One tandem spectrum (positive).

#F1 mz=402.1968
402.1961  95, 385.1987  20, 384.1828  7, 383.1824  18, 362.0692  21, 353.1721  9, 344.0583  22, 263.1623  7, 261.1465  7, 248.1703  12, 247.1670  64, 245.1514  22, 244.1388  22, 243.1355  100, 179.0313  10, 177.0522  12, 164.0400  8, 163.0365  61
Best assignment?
Likely formula C21H30O6 ([M+Na]+, ion C21H30NaO6+). What was isolated is the M+1 isotope of that ion. Estimated probability 0.86. RT 276 s.

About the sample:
Sample origin: Alternaria
Mass spectrometer: Q Exactive
Study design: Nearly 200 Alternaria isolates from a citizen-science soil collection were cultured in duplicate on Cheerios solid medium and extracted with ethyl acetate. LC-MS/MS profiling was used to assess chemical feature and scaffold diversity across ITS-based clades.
Extract: ethyl acetate
Method: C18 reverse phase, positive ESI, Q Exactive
Material: fungal culture extract
Time: 3 weeks
Title: Chemical and Genetic Fungal Diversity
